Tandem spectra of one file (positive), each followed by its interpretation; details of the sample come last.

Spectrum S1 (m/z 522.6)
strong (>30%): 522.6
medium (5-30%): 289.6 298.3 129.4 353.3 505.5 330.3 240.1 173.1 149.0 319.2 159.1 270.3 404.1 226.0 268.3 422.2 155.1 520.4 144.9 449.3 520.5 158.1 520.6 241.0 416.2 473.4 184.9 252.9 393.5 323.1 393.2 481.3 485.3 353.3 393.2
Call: Tentative composition C36H76N+. This spectrum alone may not be enough to confirm it. Retention time: 11.0 min.

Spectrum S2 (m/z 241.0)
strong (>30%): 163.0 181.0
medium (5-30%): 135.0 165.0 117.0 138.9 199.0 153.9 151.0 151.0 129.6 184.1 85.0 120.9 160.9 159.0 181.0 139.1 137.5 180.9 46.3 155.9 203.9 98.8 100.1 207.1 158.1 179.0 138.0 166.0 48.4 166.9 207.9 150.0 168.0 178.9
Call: Reads as inorganic or metal-containing ion. A better scan would help confirm this. Retention time: 12.0 min.

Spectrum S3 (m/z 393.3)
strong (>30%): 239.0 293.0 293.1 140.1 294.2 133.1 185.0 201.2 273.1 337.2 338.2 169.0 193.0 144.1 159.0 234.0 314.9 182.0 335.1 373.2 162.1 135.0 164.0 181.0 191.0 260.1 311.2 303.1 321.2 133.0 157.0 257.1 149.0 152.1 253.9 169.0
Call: Tentative composition C22H42NaO4+. This spectrum alone may not be enough to confirm it. Retention time: 2.2 min.

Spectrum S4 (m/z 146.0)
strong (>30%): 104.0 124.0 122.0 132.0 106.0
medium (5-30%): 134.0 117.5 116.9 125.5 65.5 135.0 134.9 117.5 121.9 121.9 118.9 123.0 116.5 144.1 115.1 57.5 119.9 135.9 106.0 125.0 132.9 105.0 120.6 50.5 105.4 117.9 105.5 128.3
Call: Reads as inorganic or metal-containing ion. A better scan would help confirm this. Retention time: 5.7 min.

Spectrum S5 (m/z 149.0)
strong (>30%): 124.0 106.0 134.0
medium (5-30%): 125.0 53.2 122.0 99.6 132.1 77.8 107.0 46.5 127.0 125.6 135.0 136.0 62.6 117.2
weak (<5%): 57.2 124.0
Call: Reads as inorganic or metal-containing ion. A better scan would help confirm this. Retention time: 2.6 min.

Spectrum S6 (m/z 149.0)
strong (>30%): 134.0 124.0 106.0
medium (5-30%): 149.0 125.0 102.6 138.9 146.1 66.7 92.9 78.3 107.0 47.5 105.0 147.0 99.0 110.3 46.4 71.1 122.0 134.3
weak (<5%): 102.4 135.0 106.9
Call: Reads as inorganic or metal-containing ion. A better scan would help confirm this. Retention time: 14.6 min.

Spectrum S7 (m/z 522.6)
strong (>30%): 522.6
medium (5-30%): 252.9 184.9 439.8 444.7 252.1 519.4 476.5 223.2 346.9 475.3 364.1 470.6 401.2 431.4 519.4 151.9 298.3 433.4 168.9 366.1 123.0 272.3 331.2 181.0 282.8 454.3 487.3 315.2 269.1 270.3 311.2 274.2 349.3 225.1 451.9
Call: Tentative composition C36H76N+. This spectrum alone may not be enough to confirm it. Retention time: 15.1 min.

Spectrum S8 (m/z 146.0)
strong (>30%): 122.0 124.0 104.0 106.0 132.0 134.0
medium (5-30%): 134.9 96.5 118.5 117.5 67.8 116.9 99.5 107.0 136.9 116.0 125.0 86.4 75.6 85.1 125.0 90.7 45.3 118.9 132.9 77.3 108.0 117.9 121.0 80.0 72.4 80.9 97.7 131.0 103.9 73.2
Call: Reads as inorganic or metal-containing ion. A better scan would help confirm this. Retention time: 9.7 min.

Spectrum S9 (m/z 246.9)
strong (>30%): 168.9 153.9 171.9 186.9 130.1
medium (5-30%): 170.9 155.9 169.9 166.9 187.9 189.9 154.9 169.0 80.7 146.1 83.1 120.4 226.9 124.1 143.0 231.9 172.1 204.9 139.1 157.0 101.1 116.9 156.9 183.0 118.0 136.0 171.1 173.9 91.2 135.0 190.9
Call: Reads as inorganic or metal-containing ion. A better scan would help confirm this. Retention time: 11.7 min.

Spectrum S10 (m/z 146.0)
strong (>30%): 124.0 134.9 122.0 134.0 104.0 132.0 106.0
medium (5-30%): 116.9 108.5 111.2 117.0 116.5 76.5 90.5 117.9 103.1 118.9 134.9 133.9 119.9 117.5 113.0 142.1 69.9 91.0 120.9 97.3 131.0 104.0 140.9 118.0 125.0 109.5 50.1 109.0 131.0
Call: Reads as inorganic or metal-containing ion. A better scan would help confirm this. Retention time: 12.2 min.

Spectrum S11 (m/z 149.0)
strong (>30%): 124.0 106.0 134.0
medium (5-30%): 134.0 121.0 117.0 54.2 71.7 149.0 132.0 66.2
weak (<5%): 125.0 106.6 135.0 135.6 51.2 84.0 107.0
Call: Reads as inorganic or metal-containing ion. A better scan would help confirm this. Retention time: 6.6 min.

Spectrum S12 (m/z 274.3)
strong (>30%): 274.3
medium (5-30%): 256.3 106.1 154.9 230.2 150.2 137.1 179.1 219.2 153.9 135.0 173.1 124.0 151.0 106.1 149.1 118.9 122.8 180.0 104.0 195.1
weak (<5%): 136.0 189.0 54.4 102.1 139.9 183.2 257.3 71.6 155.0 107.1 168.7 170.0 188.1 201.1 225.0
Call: Tentative composition C16H36NO2+. A better scan would help confirm this. Retention time: 2.0 min.

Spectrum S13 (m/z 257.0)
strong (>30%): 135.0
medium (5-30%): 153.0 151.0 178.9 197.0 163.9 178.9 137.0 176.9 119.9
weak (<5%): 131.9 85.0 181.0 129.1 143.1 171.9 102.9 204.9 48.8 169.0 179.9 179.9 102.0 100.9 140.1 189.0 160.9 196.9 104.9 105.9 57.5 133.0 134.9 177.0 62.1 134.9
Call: Reads as inorganic or metal-containing ion. A better scan would help confirm this. Retention time: 13.3 min.

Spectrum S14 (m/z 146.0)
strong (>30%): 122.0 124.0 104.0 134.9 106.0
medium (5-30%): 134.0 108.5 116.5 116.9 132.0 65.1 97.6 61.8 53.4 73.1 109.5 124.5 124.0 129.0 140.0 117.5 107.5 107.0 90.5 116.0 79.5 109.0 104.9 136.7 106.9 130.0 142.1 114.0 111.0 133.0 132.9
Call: Reads as inorganic or metal-containing ion. A better scan would help confirm this. Retention time: 16.2 min.

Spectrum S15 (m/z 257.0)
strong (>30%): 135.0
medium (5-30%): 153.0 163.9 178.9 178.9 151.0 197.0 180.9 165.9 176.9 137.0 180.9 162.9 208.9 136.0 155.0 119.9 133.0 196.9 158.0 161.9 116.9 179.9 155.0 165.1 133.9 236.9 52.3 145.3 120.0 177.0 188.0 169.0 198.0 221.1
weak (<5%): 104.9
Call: Reads as inorganic or metal-containing ion. A better scan would help confirm this. Retention time: 15.7 min.

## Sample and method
Acquired on: maXis
This injection: run type: blank
Title: Cave Bacteria Metabolic Profiling
Tags: Cave Bacteria
